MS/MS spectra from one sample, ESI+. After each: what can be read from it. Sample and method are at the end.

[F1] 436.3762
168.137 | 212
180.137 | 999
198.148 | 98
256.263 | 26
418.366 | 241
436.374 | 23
Probably Cer 27:3;O2, C27H49NO3, as [M+H]+. It comes off at 22.0 min.
Peak assignments: m/z 436.374 precursor | m/z 418.366 C27H48NO2+ loss of H2O | m/z 198.148 C11H20NO2+ | m/z 180.137 C11H18NO+ | m/z 168.137 C10H18NO+

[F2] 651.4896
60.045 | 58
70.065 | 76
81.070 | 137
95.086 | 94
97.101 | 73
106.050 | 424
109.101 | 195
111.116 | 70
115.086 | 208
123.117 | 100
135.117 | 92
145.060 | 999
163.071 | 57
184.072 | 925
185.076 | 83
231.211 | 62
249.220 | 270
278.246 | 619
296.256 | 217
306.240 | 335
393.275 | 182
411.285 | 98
Small ions: 145.060 C5H9N2O3+, 135.117 C10H15+, 123.117 C9H15+, 115.086 C5H11N2O+, 111.116 C8H15+, 109.101 C8H13+, 106.050 C3H8NO3+, 97.101 C7H13+, 95.086 C7H11+, 81.070 C6H9+, 70.065 C4H8N+, 60.045 C2H6NO+. It comes off at 21.1 min.

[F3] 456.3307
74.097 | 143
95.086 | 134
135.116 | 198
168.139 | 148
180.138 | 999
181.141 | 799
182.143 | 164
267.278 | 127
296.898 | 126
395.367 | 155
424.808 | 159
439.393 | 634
Small ions: 168.139 C10H18NO+, 95.086 C7H11+, 74.097 C4H12N+. It comes off at 22.3 min.

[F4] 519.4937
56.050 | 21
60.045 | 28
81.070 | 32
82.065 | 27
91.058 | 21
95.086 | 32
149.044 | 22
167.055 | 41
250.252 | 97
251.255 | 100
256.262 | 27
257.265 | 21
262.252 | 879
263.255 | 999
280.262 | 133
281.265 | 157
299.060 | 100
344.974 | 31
Ion formula C34H64NO2+; adduct and structure open. The selected precursor is its M+1 isotope peak. It comes off at 22.1 min.

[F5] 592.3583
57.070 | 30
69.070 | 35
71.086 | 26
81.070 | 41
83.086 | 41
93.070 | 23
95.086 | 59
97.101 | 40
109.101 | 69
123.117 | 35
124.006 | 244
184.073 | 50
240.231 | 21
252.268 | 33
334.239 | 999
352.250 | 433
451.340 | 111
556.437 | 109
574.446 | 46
Ion formula C29H55NO9P+; adduct and structure open. This scan alone may not settle the call. It comes off at 21.4 min.

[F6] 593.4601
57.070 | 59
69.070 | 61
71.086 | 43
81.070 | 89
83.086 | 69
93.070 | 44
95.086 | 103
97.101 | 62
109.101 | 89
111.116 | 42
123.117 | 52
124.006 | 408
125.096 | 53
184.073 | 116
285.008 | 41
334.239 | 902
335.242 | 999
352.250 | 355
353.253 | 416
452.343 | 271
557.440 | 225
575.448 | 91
C32H66NO6S+; most likely C32H65NO6S as [M+H]+. No structure assigned. Class: Fatty Acyls. The selected precursor is its M+1 isotope peak. It comes off at 22.2 min.

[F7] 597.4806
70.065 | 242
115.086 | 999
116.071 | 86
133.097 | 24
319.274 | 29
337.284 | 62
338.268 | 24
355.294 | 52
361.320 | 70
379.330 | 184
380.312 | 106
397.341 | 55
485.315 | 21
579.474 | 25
Ion formula probably C34H65N2O6+. It comes off at 22.0 min.
Peak assignments: m/z 397.341 C23H45N2O3+ | m/z 379.330 C23H43N2O2+ | m/z 361.320 C23H41N2O+ | m/z 355.294 C20H39N2O3+ | m/z 337.284 C20H37N2O2+ | m/z 116.071 C5H10NO2+ | m/z 115.086 C5H11N2O+ | m/z 70.065 C4H8N+

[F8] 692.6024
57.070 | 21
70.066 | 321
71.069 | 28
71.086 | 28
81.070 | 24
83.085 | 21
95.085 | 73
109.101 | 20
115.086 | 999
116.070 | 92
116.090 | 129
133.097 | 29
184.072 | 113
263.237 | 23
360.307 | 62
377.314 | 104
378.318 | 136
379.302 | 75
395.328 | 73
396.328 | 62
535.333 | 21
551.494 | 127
Small ions: 116.070 C5H10NO2+, 115.086 C5H11N2O+, 95.085 C7H11+, 70.066 C4H8N+. Possible markers: 70.066 (proline immonium). It comes off at 21.9 min.

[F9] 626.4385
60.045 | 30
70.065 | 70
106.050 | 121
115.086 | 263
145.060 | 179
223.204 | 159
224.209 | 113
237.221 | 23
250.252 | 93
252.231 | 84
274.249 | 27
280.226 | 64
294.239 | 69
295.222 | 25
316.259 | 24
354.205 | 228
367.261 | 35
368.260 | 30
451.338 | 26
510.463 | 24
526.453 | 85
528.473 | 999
C33H65NNaO6S+; most likely C33H65NO6S as [M+Na]+. No structure assigned. Class: Fatty Acyls. This scan alone may not settle the call. It comes off at 21.1 min.
Peak assignments: m/z 528.473 C33H63NNaO2+ loss of H2O4S | m/z 294.239 C16H33NNaO2+ | m/z 280.226 C17H30NO2+ | m/z 252.231 C16H30NO+ | m/z 250.252 C17H32N+ | m/z 223.204 C15H27O+ | m/z 106.050 C3H8NO3+ | m/z 70.065 C4H8N+
Candidates for C33H65NO6S [M+Na]+, with the chance of each: CC(C)CCCCCCCCCC=CC(O)C(CS(=O)(=O)O)NC(=O)C(O)CCCCCCCCCCCC(C)C (in silico) 14% | CCCCCCCCCCCCC=CC(O)C(CS(=O)(=O)O)NC(=O)C(O)CCCCCCCCCCCCCC 3% | not listed 83%

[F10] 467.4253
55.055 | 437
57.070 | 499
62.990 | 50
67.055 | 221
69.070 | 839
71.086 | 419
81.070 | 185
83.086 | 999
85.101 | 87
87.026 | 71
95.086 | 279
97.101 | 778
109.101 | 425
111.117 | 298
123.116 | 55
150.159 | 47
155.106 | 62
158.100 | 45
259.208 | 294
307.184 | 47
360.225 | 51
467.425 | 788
Small ions: 155.106 C9H15O2+, 123.116 C9H15+, 111.117 C8H15+, 109.101 C8H13+, 97.101 C7H13+, 95.086 C7H11+, 85.101 C6H13+, 83.086 C6H11+, 81.070 C6H9+, 71.086 C5H11+, 69.070 C5H9+, 67.055 C5H7+. Tentative formulas, best first: C30H59OS+ 0.36. It comes off at 22.5 min.

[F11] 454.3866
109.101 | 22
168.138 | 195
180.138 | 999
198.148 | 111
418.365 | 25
Ion formula probably C27H52NO4+. It comes off at 21.7 min.
Peak assignments: m/z 198.148 C11H20NO2+ | m/z 180.138 C11H18NO+ | m/z 168.138 C10H18NO+

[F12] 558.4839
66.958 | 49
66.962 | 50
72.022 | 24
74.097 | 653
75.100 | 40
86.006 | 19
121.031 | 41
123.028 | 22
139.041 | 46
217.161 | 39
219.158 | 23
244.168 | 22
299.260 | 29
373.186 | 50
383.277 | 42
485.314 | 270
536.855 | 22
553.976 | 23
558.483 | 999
A weak lead: Cer 34:2;O2, C34H65NO3, [M+Na]+. Another ion of the same compound would help confirm this. It comes off at 21.9 min.
Peak assignments: m/z 558.483 precursor | m/z 74.097 C4H12N+

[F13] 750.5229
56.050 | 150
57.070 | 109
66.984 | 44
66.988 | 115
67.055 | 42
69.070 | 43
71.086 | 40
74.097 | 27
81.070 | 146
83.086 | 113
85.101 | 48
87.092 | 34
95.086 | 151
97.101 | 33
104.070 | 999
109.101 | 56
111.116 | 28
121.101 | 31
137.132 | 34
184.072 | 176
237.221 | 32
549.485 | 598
A weak lead: PS 33:0, C39H76NO10P, [M+H]+. It comes off at 22.5 min.
Peak assignments: m/z 549.485 C35H65O4+ | m/z 184.072 C9H12O4+• | m/z 109.101 C8H13+ | m/z 104.070 C4H10NO2+ | m/z 95.086 C7H11+ | m/z 85.101 C6H13+ | m/z 83.086 C6H11+ | m/z 81.070 C6H9+ | m/z 71.086 C5H11+ | m/z 69.070 C5H9+ | m/z 67.055 C5H7+ | m/z 57.070 C4H9+ | m/z 56.050 C3H6N+

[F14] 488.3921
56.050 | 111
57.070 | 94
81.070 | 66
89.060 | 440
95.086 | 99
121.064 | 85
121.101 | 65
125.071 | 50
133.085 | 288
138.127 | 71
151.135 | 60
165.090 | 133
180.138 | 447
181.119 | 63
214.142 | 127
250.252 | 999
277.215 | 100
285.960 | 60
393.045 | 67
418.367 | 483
Ion formula probably C27H54NO6+. The call may need more than this one scan. It comes off at 21.7 min.
Peak assignments: m/z 250.252 C17H32N+ | m/z 180.138 C11H18NO+ | m/z 165.090 C10H13O2+ | m/z 121.101 C9H13+ | m/z 121.064 C8H9O+ | m/z 95.086 C7H11+ | m/z 81.070 C6H9+ | m/z 57.070 C4H9+

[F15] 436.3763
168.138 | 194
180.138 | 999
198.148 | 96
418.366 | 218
Probably Cer 27:3;O2, C27H49NO3, as [M+H]+. It comes off at 21.3 min.
Peak assignments: m/z 418.366 C27H48NO2+ loss of H2O | m/z 198.148 C11H20NO2+ | m/z 180.138 C11H18NO+ | m/z 168.138 C10H18NO+

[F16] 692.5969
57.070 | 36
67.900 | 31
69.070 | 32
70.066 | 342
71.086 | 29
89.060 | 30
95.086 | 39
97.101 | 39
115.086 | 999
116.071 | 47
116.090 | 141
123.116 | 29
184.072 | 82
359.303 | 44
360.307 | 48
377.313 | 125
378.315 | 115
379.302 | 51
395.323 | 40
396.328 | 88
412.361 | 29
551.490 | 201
[M+H]+ of C42H78N2O5; a weak lead is CCCCCC=CCC=CCCCCCCCCCC(=O)OC(CCCCCCCC)CCCCCCCC(=O)NC(CCCN)C(=O)O or something close to it. The selected precursor is its M+1 isotope peak. It comes off at 21.2 min.

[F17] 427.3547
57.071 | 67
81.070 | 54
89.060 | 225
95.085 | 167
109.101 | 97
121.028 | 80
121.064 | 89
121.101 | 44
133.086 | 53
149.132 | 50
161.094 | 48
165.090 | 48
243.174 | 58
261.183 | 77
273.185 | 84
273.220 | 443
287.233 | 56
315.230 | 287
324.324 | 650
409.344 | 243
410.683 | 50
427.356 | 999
Ion formula C29H47O2+; adduct and structure open. It comes off at 22.2 min.
Peak assignments: m/z 427.356 precursor | m/z 409.344 C29H45O+ loss of H2O | m/z 315.230 C21H31O2+ loss of C8H16 | m/z 273.220 C19H29O+ loss of C10H18O | m/z 273.185 C18H25O2+ loss of C11H22 | m/z 243.174 C17H23O+ loss of C12H24O | m/z 165.090 C10H13O2+ | m/z 149.132 C11H17+ | m/z 121.101 C9H13+ | m/z 121.064 C8H9O+ | m/z 121.028 C7H5O2+ | m/z 109.101 C8H13+ | m/z 95.085 C7H11+ | m/z 81.070 C6H9+ | m/z 57.071 C4H9+

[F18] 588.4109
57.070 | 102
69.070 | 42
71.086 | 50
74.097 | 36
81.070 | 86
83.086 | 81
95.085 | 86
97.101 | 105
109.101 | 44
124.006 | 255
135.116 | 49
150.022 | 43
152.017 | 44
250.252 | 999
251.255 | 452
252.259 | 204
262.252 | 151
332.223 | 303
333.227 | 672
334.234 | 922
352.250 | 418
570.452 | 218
Small ions: 97.101 C7H13+, 95.085 C7H11+, 83.086 C6H11+, 81.070 C6H9+, 57.070 C4H9+. It comes off at 21.6 min.

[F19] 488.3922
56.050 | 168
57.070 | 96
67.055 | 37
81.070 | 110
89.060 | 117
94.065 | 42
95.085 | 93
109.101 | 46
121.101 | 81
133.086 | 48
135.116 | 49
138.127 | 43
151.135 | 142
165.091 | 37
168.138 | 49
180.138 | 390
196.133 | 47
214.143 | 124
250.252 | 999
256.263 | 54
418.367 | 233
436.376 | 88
Ion formula probably C27H54NO6+. The call may need more than this one scan. It comes off at 22.6 min.
Peak assignments: m/z 256.263 C16H34NO+ | m/z 250.252 C17H32N+ | m/z 214.143 C11H20NO3+ | m/z 196.133 C11H18NO2+ | m/z 180.138 C11H18NO+ | m/z 168.138 C10H18NO+ | m/z 135.116 C10H15+ | m/z 121.101 C9H13+ | m/z 109.101 C8H13+ | m/z 95.085 C7H11+ | m/z 81.070 C6H9+ | m/z 57.070 C4H9+

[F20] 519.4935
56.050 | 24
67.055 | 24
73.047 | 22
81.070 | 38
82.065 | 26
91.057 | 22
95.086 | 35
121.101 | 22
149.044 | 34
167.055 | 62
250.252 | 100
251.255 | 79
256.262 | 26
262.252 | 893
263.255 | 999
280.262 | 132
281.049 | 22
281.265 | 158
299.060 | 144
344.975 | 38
Ion formula C34H64NO2+; adduct and structure open. The selected precursor is its M+1 isotope peak. It comes off at 21.3 min.

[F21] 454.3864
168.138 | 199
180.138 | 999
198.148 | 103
Ion formula probably C27H52NO4+. It comes off at 22.1 min.
Peak assignments: m/z 198.148 C11H20NO2+ | m/z 180.138 C11H18NO+ | m/z 168.138 C10H18NO+

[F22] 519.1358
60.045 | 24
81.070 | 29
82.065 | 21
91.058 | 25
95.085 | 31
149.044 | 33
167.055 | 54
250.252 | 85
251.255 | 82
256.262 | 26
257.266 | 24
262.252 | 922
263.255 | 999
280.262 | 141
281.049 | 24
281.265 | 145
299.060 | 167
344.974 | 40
Likely siloxane background ion. This scan alone may not settle the call. It comes off at 22.3 min.

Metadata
Species: Exiguobacterium oxidotolerans
Acquired on: Q Exactive Plus
Preparation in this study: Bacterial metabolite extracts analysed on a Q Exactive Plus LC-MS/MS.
Material: bacterial metabolite extract
Setting: Wadden Sea isolate
Project: microbeMASST submission MPI Bremen
